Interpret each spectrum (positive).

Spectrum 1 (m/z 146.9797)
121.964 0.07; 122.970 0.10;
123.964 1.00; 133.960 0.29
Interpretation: Likely inorganic or metal-containing ion. Retention time: 361 s.

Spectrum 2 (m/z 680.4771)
147.118 0.29 [C11H15+]; 184.072 0.38 [C5H15NO4P+];
251.050 0.33; 327.079 1.00;
383.141 0.77 [C22H24O4P+]; 439.204 0.95 [C26H32O4P+];
440.208 0.24; 495.264 0.95 [C30H40O4P+];
496.267 0.26; 551.322 0.40;
552.333 0.21; 607.388 0.45 [C38H56O4P+ (C4H11N lost)];
608.394 0.22; 663.454 0.58 [C42H64O4P+ (NH3 lost)]
Interpretation: Best ion formula, uncertain: C42H67NO4P+. Class: Organic phosphoric acids and derivatives. Retention time: 366 s.

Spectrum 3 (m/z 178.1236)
91.054 1.00 [C7H7+ (C4H9NO lost)]; 96.067 0.10;
103.057 0.13; 107.073 0.11;
118.041 0.15; 120.085 0.15;
146.985 0.10; 152.083 0.13
Interpretation: Likely formula C11H15NO ([M+H]+, ion C11H16NO+). Retention time: 359 s.
Structure candidates for C11H15NO [M+H]+, most likely first: CC(=O)NC(C)Cc1ccccc1 (0.08); Homophenylalaninylmethane, CC(=O)C(N)CCc1ccccc1 (0.04); other (0.88)

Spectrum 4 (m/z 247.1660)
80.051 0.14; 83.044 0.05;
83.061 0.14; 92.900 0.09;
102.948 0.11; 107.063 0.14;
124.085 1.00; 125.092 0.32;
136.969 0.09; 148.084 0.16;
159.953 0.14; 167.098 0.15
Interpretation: Best ion formula, uncertain: C12H19N6+. A better scan would help confirm this. Some main peaks are unassigned, so the spectrum may be mixed. Retention time: 388 s.

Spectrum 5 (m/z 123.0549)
78.034 0.12 [C5H4N+ (CH3NO lost)]; 80.049 0.83 [C5H6N+ (HNCO lost)];
83.059 0.08; 96.044 0.16 [C5H6NO+ (HCN lost)];
123.055 1.00 [C6H7N2O+ precursor]
Interpretation: Likely Nicotinamide, NC(=O)c1cccnc1 (C6H6N2O, [M+H]+). Class: Pyridines and derivatives. Retention time: 352 s.
Structure candidates for C6H6N2O [M+H]+, most likely first: Nicotinamide, NC(=O)c1cccnc1 (0.89); other (0.11)

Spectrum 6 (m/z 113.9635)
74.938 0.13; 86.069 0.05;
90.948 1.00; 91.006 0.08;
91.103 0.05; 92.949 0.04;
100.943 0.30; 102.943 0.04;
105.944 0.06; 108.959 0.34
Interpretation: Likely inorganic or metal-containing ion. Retention time: 385 s.

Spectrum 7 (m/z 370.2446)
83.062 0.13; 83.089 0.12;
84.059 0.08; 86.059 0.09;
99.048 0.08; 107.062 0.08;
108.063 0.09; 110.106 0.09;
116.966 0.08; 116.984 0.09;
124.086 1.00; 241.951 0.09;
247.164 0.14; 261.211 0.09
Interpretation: Small ions: 86.059 C4H8NO+, 83.062 C4H7N2+. Retention time: 372 s.

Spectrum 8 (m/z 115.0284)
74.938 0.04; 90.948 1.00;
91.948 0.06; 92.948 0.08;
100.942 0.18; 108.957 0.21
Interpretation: Likely inorganic or metal-containing ion. Retention time: 398 s.

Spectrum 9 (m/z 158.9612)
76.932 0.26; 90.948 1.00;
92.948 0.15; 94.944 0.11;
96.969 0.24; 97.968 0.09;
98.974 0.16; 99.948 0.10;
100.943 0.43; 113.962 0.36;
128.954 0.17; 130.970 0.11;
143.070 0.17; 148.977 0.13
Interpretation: Likely inorganic or metal-containing ion. A better scan would help confirm this. Retention time: 389 s.

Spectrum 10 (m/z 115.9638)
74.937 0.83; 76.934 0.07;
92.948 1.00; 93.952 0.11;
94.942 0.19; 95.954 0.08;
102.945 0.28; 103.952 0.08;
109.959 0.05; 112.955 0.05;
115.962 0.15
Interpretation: Likely inorganic or metal-containing ion. Retention time: 375 s.

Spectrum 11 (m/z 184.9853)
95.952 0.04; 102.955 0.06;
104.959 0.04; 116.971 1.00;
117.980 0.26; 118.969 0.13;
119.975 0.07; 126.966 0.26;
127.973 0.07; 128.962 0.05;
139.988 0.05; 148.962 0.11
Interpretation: Likely inorganic or metal-containing ion. Retention time: 376 s.

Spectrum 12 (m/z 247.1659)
83.063 0.10; 107.059 0.15;
124.087 1.00 [C6H10N3+]; 125.090 0.09;
148.083 0.07; 165.116 0.06
Interpretation: Composition C12H19N6+; not identified further. A better scan would help confirm this. Retention time: 353 s.

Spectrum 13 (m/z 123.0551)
78.034 0.17 [C5H4N+ (CH3NO lost)]; 79.040 0.02;
80.049 0.59 [C5H6N+ (HNCO lost)]; 90.947 0.05;
96.045 0.22 [C5H6NO+ (HCN lost)]; 99.947 0.05;
106.027 0.04; 123.055 1.00 [C6H7N2O+ precursor]
Interpretation: Likely Nicotinamide, NC(=O)c1cccnc1 (C6H6N2O, [M+H]+). Class: Pyridines and derivatives. Retention time: 383 s.
Structure candidates for C6H6N2O [M+H]+, most likely first: Nicotinamide, NC(=O)c1cccnc1 (0.85); other (0.15)

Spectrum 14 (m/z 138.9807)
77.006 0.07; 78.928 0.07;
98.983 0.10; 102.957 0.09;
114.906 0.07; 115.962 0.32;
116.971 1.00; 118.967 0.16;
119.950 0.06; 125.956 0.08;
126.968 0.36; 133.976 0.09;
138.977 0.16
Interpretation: Likely inorganic or metal-containing ion. Retention time: 378 s.

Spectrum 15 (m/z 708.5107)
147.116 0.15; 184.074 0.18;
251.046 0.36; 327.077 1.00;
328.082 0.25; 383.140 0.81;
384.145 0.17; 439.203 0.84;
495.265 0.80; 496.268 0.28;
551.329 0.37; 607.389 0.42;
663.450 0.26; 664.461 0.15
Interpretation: Losses from the precursor: C2H7N to 663.450. Retention time: 363 s.

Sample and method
Organisms in the study include: Mus musculus, Trypanosoma cruzi
MS platform: maXis
Preparation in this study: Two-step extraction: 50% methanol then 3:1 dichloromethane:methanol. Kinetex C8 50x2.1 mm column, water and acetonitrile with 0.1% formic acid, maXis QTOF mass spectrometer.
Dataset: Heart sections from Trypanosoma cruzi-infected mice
